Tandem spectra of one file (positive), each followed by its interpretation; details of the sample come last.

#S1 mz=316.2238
144.041 16
146.059 64 C9H8NO+ (C11H22O lost)
147.063 30
158.064 21
159.067 330
160.074 25
162.052 55
163.063 18
172.076 99 C11H10NO+ (C9H20O lost)
173.074 25
174.059 31
175.063 272
176.068 24
184.073 16
186.090 69 C12H12NO+ (C8H18O lost)
187.097 36
188.070 90 C11H10NO2+ (C9H20 lost)
189.076 14
200.099 15
202.087 20 C12H12NO2+ (C8H18 lost)
204.100 13
209.085 23
228.139 12
245.109 20
298.218 26 C20H28NO+ (H2O lost)
299.228 15
314.211 350
316.228 999 C20H30NO2+ precursor
Best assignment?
Likely formula C20H29NO2 ([M+H]+, ion C20H30NO2+). Likely class: Quinolines and derivatives. Observed at 5.1 min.
Ranked candidates for C20H29NO2 [M+H]+: 1-hydroxy-2-undecylquinolin-4-one, CCCCCCCCCCCc1cc(=O)c2ccccc2n1O: 50% | 3-hydroxy-2-undecyl-1H-quinolin-4-one, CCCCCCCCCCCc1[nH]c2ccccc2c(=O)c1O: 7% | 2-decyl-1-hydroxy-3-methylquinolin-4-one, CCCCCCCCCCc1c(C)c(=O)c2ccccc2n1O: 4% | none of these: 39%

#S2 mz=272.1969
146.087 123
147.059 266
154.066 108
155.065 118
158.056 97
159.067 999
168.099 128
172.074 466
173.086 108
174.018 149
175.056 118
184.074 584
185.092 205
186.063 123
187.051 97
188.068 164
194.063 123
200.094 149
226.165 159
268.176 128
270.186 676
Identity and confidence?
Likely magnesium adduct ion: MgC13H27N3Na+. This scan alone may not settle the call. Observed at 8.4 min.

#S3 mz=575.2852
70.061 115
115.083 82
120.079 154 C8H10N+
171.071 54
195.109 64 C5H15N4O4+
198.128 133 C14H16N+
216.098 182 C8H14N3O4+
217.130 508 C8H17N4O3+
218.133 115
226.122 231 C15H16NO+
234.110 169 C8H16N3O5+
244.131 66
245.126 514
266.128 60
295.181 58 C19H23N2O+
307.127 55
313.147 68
314.137 63
323.176 82
331.158 491
332.159 88
342.188 60
343.157 70
349.145 64
428.213 999
429.217 157
447.244 56
530.282 56
Identity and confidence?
Tentative composition C27H39N6O8+. This scan alone may not settle the call. Observed at 2.2 min.
Ranked candidates for C27H38N6O8 [M+H]+: NC(=O)CCC(NC(=O)C1CCCN1C(=O)C1CCCN1C(=O)C(N)Cc1ccccc1)C(=O)NC(CO)C(=O)O: 41% | none of these: 59%

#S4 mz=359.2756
67.050 124
79.050 136
81.063 114
83.081 105
91.052 179
93.066 182
95.082 207
97.064 337 C6H9O+
107.087 281 C8H11+
109.098 263
110.106 90
111.117 572 C8H15+
113.061 114 C6H9O2+
129.122 65
132.050 77
135.116 999 C10H15+
136.120 127
153.127 946 C10H17O+
154.131 247
155.145 68 C10H19O+
161.059 102
171.136 408 C10H19O2+ (C10H20O3 lost)
172.140 108
234.934 84
243.949 77
260.158 124
309.189 77
338.990 105
What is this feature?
Tentative composition C20H39O5+. Observed at 5.3 min.

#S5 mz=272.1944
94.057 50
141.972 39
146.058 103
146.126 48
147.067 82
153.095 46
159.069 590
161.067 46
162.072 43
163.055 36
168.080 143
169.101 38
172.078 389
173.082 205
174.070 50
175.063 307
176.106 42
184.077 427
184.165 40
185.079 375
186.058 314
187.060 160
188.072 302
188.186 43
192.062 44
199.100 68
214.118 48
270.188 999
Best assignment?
Likely magnesium adduct ion: MgC13H27N3Na+. Observed at 4.6 min.

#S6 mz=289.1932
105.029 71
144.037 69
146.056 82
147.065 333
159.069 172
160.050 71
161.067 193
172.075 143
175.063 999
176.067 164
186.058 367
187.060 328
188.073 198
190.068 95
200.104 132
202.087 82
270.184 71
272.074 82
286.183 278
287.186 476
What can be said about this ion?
Tentative composition C17H25N2O2+. This scan alone may not settle the call. Observed at 6.5 min.

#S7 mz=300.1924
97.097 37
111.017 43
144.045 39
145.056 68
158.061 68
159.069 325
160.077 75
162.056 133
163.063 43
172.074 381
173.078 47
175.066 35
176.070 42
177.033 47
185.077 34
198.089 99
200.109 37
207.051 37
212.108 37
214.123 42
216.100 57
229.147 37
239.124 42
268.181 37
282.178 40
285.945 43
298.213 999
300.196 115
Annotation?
Likely formula C19H25NO2 ([M+H]+, ion C19H26NO2+). Much of the strong signal is not assigned to this ion. Observed at 4.3 min.

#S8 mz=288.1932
146.060 56 C9H8NO+ (C9H18O lost)
147.067 108
159.068 13
174.055 42 C10H8NO2+ (C8H18 lost)
175.063 637
176.068 65
186.055 333
187.058 60
188.071 208 C11H10NO2+ (C7H16 lost)
189.075 22
200.074 28
201.080 15
202.086 31 C12H12NO2+ (C6H14 lost)
286.180 503
288.197 999 C18H26NO2+ precursor
Identity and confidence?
Tentative composition C18H26NO2+. Observed at 4.8 min.

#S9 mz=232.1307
99.042 41
105.035 33
107.044 52
130.065 146 C9H8N+ (C5H10O2 lost)
131.078 57
144.045 40
147.064 46
158.057 332
159.067 999
160.068 93
162.054 246 C9H8NO2+ (C5H10 lost)
163.055 120
172.074 316 C11H10NO+ (C3H8O lost)
173.079 146
175.065 119
176.076 38
184.073 57
186.091 567 C12H12NO+ (C2H6O lost)
187.090 36
188.072 40
199.059 40
215.127 34
230.152 70
232.134 633 C14H18NO2+ precursor
What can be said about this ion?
[M+H]+ of C14H17NO2; best candidate, uncertain: 1-hydroxy-2-pentylquinolin-4-one, CCCCCc1cc(=O)c2ccccc2n1O. Likely class: Quinolines and derivatives. Observed at 3.3 min.
Ranked candidates for C14H17NO2 [M+H]+: 1-hydroxy-2-pentylquinolin-4-one, CCCCCc1cc(=O)c2ccccc2n1O: 57% | none of these: 43%

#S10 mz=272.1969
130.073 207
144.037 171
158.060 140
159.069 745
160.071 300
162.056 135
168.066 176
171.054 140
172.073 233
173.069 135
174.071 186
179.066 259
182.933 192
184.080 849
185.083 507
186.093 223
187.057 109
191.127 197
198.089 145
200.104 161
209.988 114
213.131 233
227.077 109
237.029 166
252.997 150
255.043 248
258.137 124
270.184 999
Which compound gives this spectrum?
Likely magnesium adduct ion: MgC13H27N3Na+. This scan alone may not settle the call. Observed at 3.4 min.

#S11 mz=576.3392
110.074 39
116.070 43 C5H10NO2+
138.065 101 C6H8N3O+
166.122 50 C10H16NO+
178.135 151 C10H16N3+
183.147 397
184.154 44 C8H18N5+
185.164 86 C10H21N2O+
206.138 43
207.134 46 C8H19N2O4+
209.093 51 C10H13N2O3+
211.145 521 C11H19N2O2+
212.136 47 C5H18N5O4+
223.154 702
229.154 130 C11H21N2O3+
230.162 39
243.133 49 C11H19N2O4+
251.151 999
252.158 101
262.157 64
326.206 203
331.176 54
346.175 40
363.147 57 C19H23O7+
433.266 41
439.277 47 C23H39N2O6+ (C6H7N3O lost)
461.283 70
496.730 40
Annotation?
Tentative composition C29H46N5O7+. This ion alone may not settle the call. Observed at 2.6 min.

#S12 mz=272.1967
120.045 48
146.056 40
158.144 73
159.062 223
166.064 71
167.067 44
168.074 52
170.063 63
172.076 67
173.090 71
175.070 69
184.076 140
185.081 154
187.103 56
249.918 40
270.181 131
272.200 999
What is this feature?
Likely magnesium adduct ion: MgC13H27N3Na+. This scan alone may not settle the call. Observed at 7.8 min.

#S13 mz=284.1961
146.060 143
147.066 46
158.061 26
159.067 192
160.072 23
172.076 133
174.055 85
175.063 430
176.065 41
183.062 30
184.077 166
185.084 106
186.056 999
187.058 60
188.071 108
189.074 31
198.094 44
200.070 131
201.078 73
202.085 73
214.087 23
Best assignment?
Likely calcium adduct ion: CaC13H30N3O+. Observed at 4.7 min.

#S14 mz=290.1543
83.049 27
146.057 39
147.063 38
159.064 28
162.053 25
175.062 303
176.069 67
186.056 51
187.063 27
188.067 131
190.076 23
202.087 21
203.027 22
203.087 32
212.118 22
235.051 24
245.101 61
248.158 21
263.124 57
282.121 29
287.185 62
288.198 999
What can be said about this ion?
Likely calcium adduct ion: CaC13H29NOCl+. Observed at 5.3 min.

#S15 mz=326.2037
70.063 126
72.077 42
86.097 94 C5H12N+
98.057 67
116.070 241 C5H10NO2+
123.081 37
147.052 24
151.083 23
155.089 26
172.048 30
183.151 152 C10H19N2O+ (C6H9NO3 lost)
185.168 138
190.029 75
194.126 22
208.108 28
209.090 23
211.139 70
213.124 999 C10H17N2O3+ (C6H11NO lost)
214.127 119
215.138 78 C10H19N2O3+ (C6H9NO lost)
217.085 23
229.155 69 C11H21N2O3+ (C5H7NO lost)
238.021 24
272.168 22
275.173 24
280.123 23
320.073 29
322.183 25
What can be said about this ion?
[M+H]+ of C16H27N3O4; a weak lead is Ile-Pro-Pro, CCC(C)C(N)C(=O)N1CCCC1C(=O)N1CCCC1C(=O)O or something close to it. Likely class: Polypeptides. Observed at 2.0 min.
Ranked candidates for C16H27N3O4 [M+H]+: Ile-Pro-Pro, CCC(C)C(N)C(=O)N1CCCC1C(=O)N1CCCC1C(=O)O: 37% | Leu-Pro-Pro, CC(C)CC(N)C(=O)N1CCCC1C(=O)N1CCCC1C(=O)O: 30% | none of these: 33%

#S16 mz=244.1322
131.070 123
132.101 145
144.037 97
145.049 78
154.067 85 C11H8N+ (C4H10O2 lost)
156.936 74
158.060 483 C10H8NO+ (C5H10O lost)
159.067 999
160.025 93
162.052 256
163.055 111
170.055 104
172.076 408 C11H10NO+ (C4H8O lost)
173.052 137
175.056 89
183.066 290
184.080 256
186.050 223
188.064 93
196.076 100 C13H10NO+ (C2H8O lost)
198.092 264 C13H12NO+ (C2H6O lost)
202.122 145 C13H16NO+ (C2H2O lost)
210.088 130
225.074 93
226.133 100
229.109 78
242.157 152
242.279 119
Which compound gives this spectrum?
Likely formula C15H17NO2 ([M+H]+, ion C15H18NO2+). Observed at 3.4 min.

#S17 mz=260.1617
133.048 16
142.063 13
146.058 80
147.069 119
148.065 15
172.067 15
174.052 27
175.062 659
176.064 45
177.072 16
186.054 342
187.056 69
188.071 151 C11H10NO2+ (C5H12 lost)
189.077 64
200.071 54
202.091 22
258.151 227
260.164 999 C16H22NO2+ precursor
Annotation?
Likely formula C16H21NO2 ([M+H]+, ion C16H22NO2+). Observed at 4.3 min.
Ranked candidates for C16H21NO2 [M+H]+: 2-heptyl-3-hydroxy-4(1H)-Quinolone, CCCCCCCc1nc2ccccc2c(O)c1O: 18% | none of these: 82%

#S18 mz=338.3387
83.084 388 C6H11+
86.056 501
86.095 192 C5H12N+
93.068 530 C7H9+
95.084 551
97.099 889
100.074 270 C5H10NO+
107.085 828 C8H11+
109.094 199
111.075 224
114.090 629 C6H12NO+
121.100 494 C9H13+
135.117 999 C10H15+
139.108 366
142.119 402
149.132 476 C11H17+ (C11H27NO lost)
150.136 181
153.125 267
156.137 420 C9H18NO+ (C13H26 lost)
181.157 377 C12H21O+ (C10H23N lost)
191.183 288
212.203 195 C13H26NO+ (C9H18 lost)
213.211 171
233.227 167
254.250 281 C16H32NO+ (C6H12 lost)
303.306 345 C22H39+ (H2O + NH3 lost)
321.315 263 C22H41O+ (NH3 lost)
338.343 594 C22H44NO+ precursor
Identity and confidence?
Probably FA 22:1 amide, C22H43NO, as [M+H]+. Observed at 7.2 min.

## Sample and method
Organism or sample type: Pseudomonas aeruginosa
Instrument: microTOF LC
Study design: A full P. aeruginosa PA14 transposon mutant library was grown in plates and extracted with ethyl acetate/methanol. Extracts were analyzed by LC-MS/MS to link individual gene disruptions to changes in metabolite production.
Extract: ethyl acetate/methanol
Genotype: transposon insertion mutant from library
Strain: PA14
Dataset: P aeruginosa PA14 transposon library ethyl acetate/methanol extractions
